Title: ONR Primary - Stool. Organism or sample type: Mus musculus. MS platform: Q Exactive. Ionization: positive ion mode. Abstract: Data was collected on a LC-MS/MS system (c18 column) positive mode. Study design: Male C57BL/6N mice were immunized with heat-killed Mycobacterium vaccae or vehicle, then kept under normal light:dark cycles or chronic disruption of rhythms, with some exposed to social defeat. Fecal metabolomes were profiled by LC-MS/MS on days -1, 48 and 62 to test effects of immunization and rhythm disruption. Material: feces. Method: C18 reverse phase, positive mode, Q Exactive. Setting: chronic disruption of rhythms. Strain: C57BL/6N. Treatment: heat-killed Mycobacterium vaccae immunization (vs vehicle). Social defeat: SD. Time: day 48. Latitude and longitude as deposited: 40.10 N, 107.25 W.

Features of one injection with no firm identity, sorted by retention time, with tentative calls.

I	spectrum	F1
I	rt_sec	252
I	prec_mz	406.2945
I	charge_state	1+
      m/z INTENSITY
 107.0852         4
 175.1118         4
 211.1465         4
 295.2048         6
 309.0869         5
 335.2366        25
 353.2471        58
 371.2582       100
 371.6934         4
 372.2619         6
[M+NH4]+ of C24H36O4; best candidate, uncertain: 3,12-Diketocholanic acid, CC(CCC(=O)O)C1CCC2C3CCC4CC(=O)CCC4(C)C3CC(=O)C12C. Confidence 0.57.
Chance of each structure for C24H36O4 [M+NH4]+: 3,12-Diketocholanic acid, CC(CCC(=O)O)C1CCC2C3CCC4CC(=O)CCC4(C)C3CC(=O)C12C (57%); 3beta-Hydroxy-19-oxochol-5-en-24-oic Acid, CC(CCC(=O)O)C1CCC2C3CC=C4CC(O)CCC4(C=O)C3CCC12C (4%); CC(CCC(=O)O)C1CC(=O)C2=C3CCC4CC(O)CCC4(C)C3CCC21C (4%); something else (35%)
Annotated peaks: m/z 371.2582 C24H35O3+ (loss of H2O + NH3); m/z 353.2471 C24H33O2+ (loss of 2 H2O + NH3); m/z 335.2366 C24H31O+ (loss of H9NO3); m/z 295.2048 C21H27O+; m/z 107.0852 C8H11+

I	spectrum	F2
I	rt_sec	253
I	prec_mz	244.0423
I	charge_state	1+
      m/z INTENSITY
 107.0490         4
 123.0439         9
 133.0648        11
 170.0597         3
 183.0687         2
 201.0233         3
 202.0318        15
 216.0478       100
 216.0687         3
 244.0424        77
Tentative composition C13H10NO2S+. Confidence 0.78.
Annotated peaks: m/z 244.0424 precursor; m/z 216.0478 C12H10NOS+ (loss of CO); m/z 202.0318 C11H8NOS+ (loss of C2H2O); m/z 123.0439 C7H7O2+

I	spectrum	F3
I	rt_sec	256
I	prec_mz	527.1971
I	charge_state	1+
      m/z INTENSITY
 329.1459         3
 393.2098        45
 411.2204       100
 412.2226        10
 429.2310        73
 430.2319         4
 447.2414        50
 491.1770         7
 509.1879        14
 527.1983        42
Losses from the precursor: H2O to 509.1879, SO3 to 447.2414. Formula candidates: C25H36ClN2O6S+, score 0.11. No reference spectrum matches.

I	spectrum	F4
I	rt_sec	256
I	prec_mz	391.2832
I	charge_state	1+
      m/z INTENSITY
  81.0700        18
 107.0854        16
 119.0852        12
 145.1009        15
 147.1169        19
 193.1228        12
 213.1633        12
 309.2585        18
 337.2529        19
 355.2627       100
Ion C24H39O4+, likely [M+H]+ of C24H38O4; structure open. Confidence 0.90.
Chance of each structure for C24H38O4 [M+H]+: Apocholic acid, CC(CCC(=O)O)C1CCC2=C3CCC4CC(O)CCC4(C)C3CC(O)C21C (30%); CC(CCC(=O)O)C1CCC2C3CCC4CCCCC4(C)C3C(=O)C(O)C12C (8%); 3beta-Hydroxy-11-oxo-5beta-cholan-24-oic Acid, CC(CCC(=O)O)C1CCC2C3CCC4CC(O)CCC4(C)C3C(=O)CC12C (6%); 3a,7k-chenodeoxy-cholic-acid, CC(CCC(=O)O)C1CCC2C3C(=O)CC4CC(O)CCC4(C)C3CCC12C (4%); something else (52%)
Annotated peaks: m/z 355.2627 C24H35O2+ (loss of 2 H2O); m/z 337.2529 C24H33O+ (loss of 3 H2O); m/z 309.2585 C23H33+ (loss of CH6O4); m/z 213.1633 C16H21+; m/z 193.1228 C12H17O2+; m/z 147.1169 C11H15+; m/z 145.1009 C11H13+; m/z 119.0852 C9H11+; m/z 107.0854 C8H11+; m/z 81.0700 C6H9+

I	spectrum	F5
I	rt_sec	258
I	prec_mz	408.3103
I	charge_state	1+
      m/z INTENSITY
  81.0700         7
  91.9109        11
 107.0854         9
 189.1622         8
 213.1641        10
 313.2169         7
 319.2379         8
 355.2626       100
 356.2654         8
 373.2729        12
Tentatively 7alpha-hydroxy-3-oxo-5beta-cholan-24-oate, CC(CCC(=O)O)C1CCC2C3C(O)CC4CC(=O)CCC4(C)C3CCC12C or a related isomer (C24H38O4, [M+NH4]+). A better scan would help confirm this. Confidence 0.64.
Chance of each structure for C24H38O4 [M+NH4]+: Apocholic acid, CC(CCC(=O)O)C1CCC2=C3CCC4CC(O)CCC4(C)C3CC(O)C21C (30%); 7alpha-hydroxy-3-oxo-5beta-cholan-24-oate, CC(CCC(=O)O)C1CCC2C3C(O)CC4CC(=O)CCC4(C)C3CCC12C (10%); something else (60%)
Annotated peaks: m/z 373.2729 C24H37O3+ (loss of H2O + NH3); m/z 355.2626 C24H35O2+ (loss of 2 H2O + NH3); m/z 313.2169 C21H29O2+ (loss of C3H13NO2); m/z 213.1641 C16H21+; m/z 107.0854 C8H11+; m/z 81.0700 C6H9+

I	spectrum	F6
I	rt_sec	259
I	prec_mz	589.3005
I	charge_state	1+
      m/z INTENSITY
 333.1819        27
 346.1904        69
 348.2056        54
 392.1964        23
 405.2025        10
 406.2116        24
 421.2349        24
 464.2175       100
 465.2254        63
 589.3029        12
Ion C33H41N4O6+, likely [M+H]+ of C33H40N4O6; structure open. Confidence 0.82.
Chance of each structure for C33H40N4O6 [M+H]+: CC=C1C(=CC2=NC(=Cc3[nH]c(CC4NC(=O)C(CC)=C4C)c(C)c3CCC(=O)O)C(CCC(=O)O)=C2C)NC(=O)C1C (in silico) (10%); something else (90%)
Annotated peaks: m/z 589.3029 precursor; m/z 464.2175 C26H30N3O5+; m/z 406.2116 C24H28N3O3+; m/z 405.2025 C21H29N2O6+; m/z 392.1964 C23H26N3O3+; m/z 348.2056 C22H26N3O+; m/z 346.1904 C22H24N3O+; m/z 333.1819 C18H25N2O4+

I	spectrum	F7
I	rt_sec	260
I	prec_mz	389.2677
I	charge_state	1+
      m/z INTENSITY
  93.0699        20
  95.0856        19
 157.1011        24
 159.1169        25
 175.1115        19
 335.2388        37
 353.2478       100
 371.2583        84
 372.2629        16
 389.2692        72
[M+H-2H2O]+ of C24H40O6; probably CC(CCC(=O)O)C1CCC2C3C(O)C(O)C4CC(O)CCC4(C)C3CC(O)C12C or a near isomer. Confidence 0.82.
Chance of each structure: 3beta,7alpha,12alpha-Trihydroxychol-5-en-24-oic Acid, CC(CCC(=O)O)C1CCC2C3C(O)C=C4CC(O)CCC4(C)C3CC(O)C12C as [M+H-H2O]+ (11%); CC(CCC(=O)O)C1CCC2C3C(O)C(O)C4CC(O)CCC4(C)C3CC(O)C12C as [M+H-2H2O]+ (5%); CC(CCC(=O)O)C1CCC2C3C(=O)C(O)C4CC(O)CCC4(C)C3CCC12C as [M+H-H2O]+ (4%); something else (80%)
Annotated peaks: m/z 389.2692 precursor; m/z 371.2583 C24H35O3+ (loss of H2O); m/z 353.2478 C24H33O2+ (loss of 2 H2O); m/z 175.1115 C12H15O+; m/z 159.1169 C12H15+; m/z 157.1011 C12H13+; m/z 95.0856 C7H11+; m/z 93.0699 C7H9+

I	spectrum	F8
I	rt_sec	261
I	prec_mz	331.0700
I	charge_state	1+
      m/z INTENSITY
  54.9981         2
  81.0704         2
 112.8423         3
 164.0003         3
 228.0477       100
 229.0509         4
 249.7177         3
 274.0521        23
Formula candidates: C11H15N4O6S+, score 0.24. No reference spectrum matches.

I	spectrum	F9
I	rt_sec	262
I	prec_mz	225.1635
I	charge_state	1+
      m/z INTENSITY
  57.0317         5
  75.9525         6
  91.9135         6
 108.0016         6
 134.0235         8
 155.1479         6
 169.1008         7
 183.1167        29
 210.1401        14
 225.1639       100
Ion formula C17H21+; adduct and structure open. A better scan would help confirm this. Confidence 0.98.
Annotated peaks: m/z 225.1639 precursor; m/z 210.1401 C16H18+•; m/z 183.1167 C14H15+ (loss of C3H6); m/z 169.1008 C13H13+ (loss of C4H8)

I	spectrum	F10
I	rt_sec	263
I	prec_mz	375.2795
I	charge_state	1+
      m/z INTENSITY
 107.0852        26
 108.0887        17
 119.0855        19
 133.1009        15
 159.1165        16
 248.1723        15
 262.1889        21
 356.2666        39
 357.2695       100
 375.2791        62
Losses from the precursor: H2O to 357.2695. By mass alone: 159.1165 C12H15+, 133.1009 C10H13+, 119.0855 C9H11+, 107.0852 C8H11+. Formula: undetermined. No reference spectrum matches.

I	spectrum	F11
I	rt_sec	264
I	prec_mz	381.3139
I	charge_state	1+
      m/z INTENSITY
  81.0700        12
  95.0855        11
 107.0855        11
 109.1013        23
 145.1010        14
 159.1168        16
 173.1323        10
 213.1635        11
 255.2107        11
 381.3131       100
By mass alone: 173.1323 C13H17+, 159.1168 C12H15+, 145.1010 C11H13+, 109.1013 C8H13+, 107.0855 C8H11+, 95.0855 C7H11+, 81.0700 C6H9+. Formula: undetermined. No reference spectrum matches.

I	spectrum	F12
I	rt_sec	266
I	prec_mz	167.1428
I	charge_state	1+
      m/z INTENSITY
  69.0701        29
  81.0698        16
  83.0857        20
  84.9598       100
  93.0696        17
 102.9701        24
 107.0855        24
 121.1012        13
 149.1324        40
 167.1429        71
Ion formula C11H19O+; adduct and structure open. Confidence 1.00.
Annotated peaks: m/z 167.1429 precursor; m/z 149.1324 C11H17+ (loss of H2O); m/z 121.1012 C9H13+ (loss of C2H6O); m/z 107.0855 C8H11+ (loss of C3H8O); m/z 93.0696 C7H9+ (loss of C4H10O); m/z 83.0857 C6H11+ (loss of C5H8O); m/z 81.0698 C6H9+ (loss of C5H10O); m/z 69.0701 C5H9+ (loss of C6H10O)

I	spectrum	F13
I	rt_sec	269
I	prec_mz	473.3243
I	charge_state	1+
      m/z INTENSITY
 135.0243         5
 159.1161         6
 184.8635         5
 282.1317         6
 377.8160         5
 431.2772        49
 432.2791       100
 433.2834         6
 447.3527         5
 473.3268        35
Tentative composition C27H46NaO5+. Much of the strong signal is not assigned to this ion.

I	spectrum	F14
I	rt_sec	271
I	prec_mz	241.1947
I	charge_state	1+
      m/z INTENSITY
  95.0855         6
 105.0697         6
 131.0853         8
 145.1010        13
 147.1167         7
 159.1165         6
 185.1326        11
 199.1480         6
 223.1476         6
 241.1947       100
Ion C18H25+, likely [M+H-2H2O]+ of C18H28O2; structure open. Confidence 0.81.
Chance of each structure: 19 norandrosterone, CC12CCC3C4CCC(O)CC4CCC3C1CCC2=O as [M+H-2H2O]+ (26%); CC1=C2CCC3C4=C(CCC3C2CC1)CC(O)CC4 as [M+H-H2O]+ (8%); CC12CCC3C4=C(CCCC4)CCC3C1CCC2=O as [M+H-H2O]+ (3%); something else (63%)
Annotated peaks: m/z 241.1947 precursor; m/z 199.1480 C15H19+ (loss of C3H6); m/z 185.1326 C14H17+ (loss of C4H8); m/z 159.1165 C12H15+ (loss of C6H10); m/z 147.1167 C11H15+ (loss of C7H10); m/z 145.1010 C11H13+ (loss of C7H12); m/z 131.0853 C10H11+; m/z 105.0697 C8H9+; m/z 95.0855 C7H11+

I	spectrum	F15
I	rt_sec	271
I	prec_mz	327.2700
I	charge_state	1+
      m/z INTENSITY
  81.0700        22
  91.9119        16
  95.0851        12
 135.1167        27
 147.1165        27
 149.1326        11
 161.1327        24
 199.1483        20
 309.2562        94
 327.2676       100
By mass alone: 161.1327 C12H17+, 149.1326 C11H17+, 135.1167 C10H15+, 95.0851 C7H11+, 81.0700 C6H9+. Formula: undetermined. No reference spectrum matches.

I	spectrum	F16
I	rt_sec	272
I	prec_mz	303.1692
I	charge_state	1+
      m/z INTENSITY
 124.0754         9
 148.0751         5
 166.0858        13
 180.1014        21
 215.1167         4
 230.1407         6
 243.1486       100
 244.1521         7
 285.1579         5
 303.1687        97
Tentatively CCC1=C(C)C(=O)NC1=Cc1[nH]c(C)c(CCC(=O)O)c1C or a related isomer (C17H22N2O3, [M+H]+). Confidence 0.52.
Chance of each structure for C17H22N2O3 [M+H]+: CCC1=C(C)C(=O)NC1=Cc1[nH]c(C)c(CCC(=O)O)c1C (29%); CCC1=C(CC)C(=Cc2[nH]cc(CCC(=O)O)c2C)NC1=O (5%); CCC1=C(C)C(=O)NC1=Cc1cc(C)c(CCCC(=O)O)[nH]1 (4%); something else (62%)
Annotated peaks: m/z 303.1687 precursor; m/z 243.1486 C15H19N2O+ (loss of C2H4O2); m/z 180.1014 C10H14NO2+; m/z 166.0858 C9H12NO2+; m/z 148.0751 C9H10NO+; m/z 124.0754 C7H10NO+

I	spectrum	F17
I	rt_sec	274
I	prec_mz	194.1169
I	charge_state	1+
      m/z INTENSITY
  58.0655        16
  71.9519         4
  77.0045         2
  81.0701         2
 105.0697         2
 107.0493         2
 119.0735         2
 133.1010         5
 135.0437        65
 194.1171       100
[M]+ of C11H16NO2; best candidate, uncertain: (4-carboxyphenyl)methyl-trimethylazanium, C[N+](C)(C)Cc1ccc(C(=O)O)cc1. Confidence 0.57.
Chance of each structure for C11H16NO2 [M]+: (4-carboxyphenyl)methyl-trimethylazanium, C[N+](C)(C)Cc1ccc(C(=O)O)cc1 (57%); (3-carboxyphenyl)methyl-trimethylazanium, C[N+](C)(C)Cc1cccc(C(=O)O)c1 (6%); something else (37%)
Annotated peaks: m/z 194.1171 precursor; m/z 135.0437 C8H7O2+ (loss of C3H9N); m/z 133.1010 C10H13+ (loss of CH3NO2); m/z 58.0655 C3H8N+

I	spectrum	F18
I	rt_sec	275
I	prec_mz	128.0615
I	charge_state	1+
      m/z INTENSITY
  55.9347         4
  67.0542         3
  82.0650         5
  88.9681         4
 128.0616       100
Likely inorganic or metal-containing ion. A better scan would help confirm this. Confidence 0.72.

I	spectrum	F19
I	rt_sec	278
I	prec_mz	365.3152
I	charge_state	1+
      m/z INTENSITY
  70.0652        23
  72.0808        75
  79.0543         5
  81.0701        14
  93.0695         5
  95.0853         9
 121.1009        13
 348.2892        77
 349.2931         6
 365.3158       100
A weak lead: FA 18:3;O amide of putrescine, C22H40N2O2, [M+H]+. Confidence 0.84.
Annotated peaks: m/z 365.3158 precursor; m/z 348.2892 C22H38NO2+ (loss of NH3); m/z 121.1009 C9H13+; m/z 95.0853 C7H11+; m/z 93.0695 C7H9+; m/z 81.0701 C6H9+; m/z 79.0543 C6H7+; m/z 72.0808 C4H10N+; m/z 70.0652 C4H8N+

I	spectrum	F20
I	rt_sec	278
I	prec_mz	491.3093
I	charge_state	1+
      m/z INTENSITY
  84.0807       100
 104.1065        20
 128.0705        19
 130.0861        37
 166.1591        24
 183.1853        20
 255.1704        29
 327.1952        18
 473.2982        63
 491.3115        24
Tentative composition C27H43N2O6+. Confidence 0.77.
Annotated peaks: m/z 491.3115 precursor; m/z 327.1952 C21H27O3+; m/z 255.1704 C13H23N2O3+; m/z 183.1853 C11H23N2+; m/z 166.1591 C11H20N+; m/z 130.0861 C6H12NO2+; m/z 128.0705 C6H10NO2+; m/z 104.1065 C5H14NO+; m/z 84.0807 C5H10N+

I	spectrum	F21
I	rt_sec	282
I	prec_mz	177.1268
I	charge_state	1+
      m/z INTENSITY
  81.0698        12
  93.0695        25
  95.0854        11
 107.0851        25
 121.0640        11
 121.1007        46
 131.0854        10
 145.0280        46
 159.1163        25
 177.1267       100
Tentative composition C12H17O+. A better scan would help confirm this. Confidence 0.72.
Annotated peaks: m/z 177.1267 precursor; m/z 159.1163 C12H15+ (loss of H2O); m/z 131.0854 C10H11+ (loss of C2H6O); m/z 121.1007 C9H13+ (loss of C3H4O); m/z 121.0640 C8H9O+ (loss of C4H8); m/z 107.0851 C8H11+ (loss of C4H6O); m/z 95.0854 C7H11+ (loss of C5H6O); m/z 93.0695 C7H9+ (loss of C5H8O); m/z 81.0698 C6H9+ (loss of C6H8O)

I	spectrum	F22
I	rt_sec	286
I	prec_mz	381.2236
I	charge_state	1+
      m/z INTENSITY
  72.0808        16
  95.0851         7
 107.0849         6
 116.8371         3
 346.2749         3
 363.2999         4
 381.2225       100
By mass alone: 107.0849 C8H11+, 95.0851 C7H11+, 72.0808 C4H10N+. Formula: undetermined. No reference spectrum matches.

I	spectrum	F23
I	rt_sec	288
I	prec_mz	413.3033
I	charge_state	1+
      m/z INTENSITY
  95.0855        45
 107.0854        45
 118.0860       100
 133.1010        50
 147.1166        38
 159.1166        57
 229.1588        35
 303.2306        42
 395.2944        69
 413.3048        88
Ion formula C27H41O3+; adduct and structure open. Confidence 0.92.
Chance of each structure for C27H40O3 [M+H]+: Calcipotriol, C=C1C(=CC=C2CCCC3(C)C2CCC3C(C)C=CC(O)C2CC2)CC(O)CC1O (10%); something else (90%)
Annotated peaks: m/z 413.3048 precursor; m/z 395.2944 C27H39O2+ (loss of H2O); m/z 303.2306 C20H31O2+; m/z 229.1588 C16H21O+; m/z 159.1166 C12H15+; m/z 147.1166 C11H15+; m/z 133.1010 C10H13+; m/z 107.0854 C8H11+; m/z 95.0855 C7H11+

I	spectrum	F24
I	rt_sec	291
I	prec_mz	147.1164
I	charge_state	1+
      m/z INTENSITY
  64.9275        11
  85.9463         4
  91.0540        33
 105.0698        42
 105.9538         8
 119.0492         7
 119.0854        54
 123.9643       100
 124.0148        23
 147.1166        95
Tentative composition C11H15+.

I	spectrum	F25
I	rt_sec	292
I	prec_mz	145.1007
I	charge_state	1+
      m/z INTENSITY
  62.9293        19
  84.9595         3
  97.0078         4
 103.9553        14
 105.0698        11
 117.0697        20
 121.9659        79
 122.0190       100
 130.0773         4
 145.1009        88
Ion formula C11H13+; adduct and structure open. A better scan would help confirm this. Much of the strong signal is not assigned to this ion.

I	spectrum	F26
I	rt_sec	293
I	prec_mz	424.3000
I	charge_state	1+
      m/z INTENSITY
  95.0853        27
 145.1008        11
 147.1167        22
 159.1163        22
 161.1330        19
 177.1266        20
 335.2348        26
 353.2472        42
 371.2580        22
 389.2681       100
By mass alone: 161.1330 C12H17+, 159.1163 C12H15+, 147.1167 C11H15+, 145.1008 C11H13+, 95.0853 C7H11+. Formula: undetermined. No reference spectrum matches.

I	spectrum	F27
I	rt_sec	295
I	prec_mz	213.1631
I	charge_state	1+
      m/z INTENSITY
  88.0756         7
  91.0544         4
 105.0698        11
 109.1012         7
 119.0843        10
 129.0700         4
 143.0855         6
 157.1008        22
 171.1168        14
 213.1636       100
Losses from the precursor: C3H6 to 171.1168, C4H8 to 157.1008. By mass alone: 171.1168 C13H15+, 157.1008 C12H13+, 143.0855 C11H11+, 129.0700 C10H9+, 109.1012 C8H13+, 105.0698 C8H9+, 91.0544 C7H7+. Commonly read as 91.0544 (benzyl or tropylium), though other structures fit. Formula: undetermined. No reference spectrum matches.

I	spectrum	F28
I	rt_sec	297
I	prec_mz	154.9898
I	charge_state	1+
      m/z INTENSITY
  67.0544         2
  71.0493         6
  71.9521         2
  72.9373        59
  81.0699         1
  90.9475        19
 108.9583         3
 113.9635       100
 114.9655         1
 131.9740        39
Likely inorganic or metal-containing ion. Confidence 0.80.

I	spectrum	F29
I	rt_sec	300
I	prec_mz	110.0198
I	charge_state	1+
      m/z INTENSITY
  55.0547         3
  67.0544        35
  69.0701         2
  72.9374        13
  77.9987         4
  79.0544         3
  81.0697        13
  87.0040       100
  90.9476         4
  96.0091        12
Reads as magnesium adduct ion (MgC2H4N3O+). A better scan would help confirm this. Confidence 0.90.

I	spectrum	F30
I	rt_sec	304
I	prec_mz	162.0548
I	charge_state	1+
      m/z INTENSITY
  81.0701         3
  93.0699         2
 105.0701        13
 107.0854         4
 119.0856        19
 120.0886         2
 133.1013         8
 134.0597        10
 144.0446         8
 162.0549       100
Ion C9H8NO2+, likely [M+H]+ of C9H7NO2; structure open.

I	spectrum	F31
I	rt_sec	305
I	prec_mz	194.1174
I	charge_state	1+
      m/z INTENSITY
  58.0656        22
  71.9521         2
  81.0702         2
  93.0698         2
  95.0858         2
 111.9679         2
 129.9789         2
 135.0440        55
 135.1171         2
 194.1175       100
[M]+ of C11H16NO2; best candidate, uncertain: (4-carboxyphenyl)methyl-trimethylazanium, C[N+](C)(C)Cc1ccc(C(=O)O)cc1. Confidence 0.57.
Chance of each structure for C11H16NO2 [M]+: (4-carboxyphenyl)methyl-trimethylazanium, C[N+](C)(C)Cc1ccc(C(=O)O)cc1 (57%); (3-carboxyphenyl)methyl-trimethylazanium, C[N+](C)(C)Cc1cccc(C(=O)O)c1 (6%); something else (37%)
Annotated peaks: m/z 194.1175 precursor; m/z 135.0440 C8H7O2+ (loss of C3H9N); m/z 95.0858 C7H11+ (loss of C4H5NO2); m/z 58.0656 C3H8N+

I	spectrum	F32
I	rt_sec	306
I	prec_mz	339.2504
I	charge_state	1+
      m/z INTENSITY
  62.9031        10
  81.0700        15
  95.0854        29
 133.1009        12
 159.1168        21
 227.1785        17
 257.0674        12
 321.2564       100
By mass alone: 133.1009 C10H13+, 95.0854 C7H11+, 81.0700 C6H9+. Formula: undetermined. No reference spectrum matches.

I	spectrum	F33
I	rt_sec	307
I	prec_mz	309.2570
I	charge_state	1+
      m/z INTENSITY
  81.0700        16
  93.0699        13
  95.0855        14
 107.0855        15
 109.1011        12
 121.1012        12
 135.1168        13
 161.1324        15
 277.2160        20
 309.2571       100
Tentative composition C23H33+. A better scan would help confirm this. Confidence 0.78.
Annotated peaks: m/z 309.2571 precursor; m/z 161.1324 C12H17+; m/z 135.1168 C10H15+; m/z 121.1012 C9H13+; m/z 109.1011 C8H13+; m/z 107.0855 C8H11+; m/z 95.0855 C7H11+; m/z 93.0699 C7H9+; m/z 81.0700 C6H9+

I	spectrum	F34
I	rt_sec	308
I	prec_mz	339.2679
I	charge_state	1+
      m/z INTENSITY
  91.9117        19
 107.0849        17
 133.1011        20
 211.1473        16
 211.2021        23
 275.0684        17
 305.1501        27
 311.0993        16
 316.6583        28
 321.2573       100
Ion formula C24H35O+; adduct and structure open. A better scan would help confirm this.
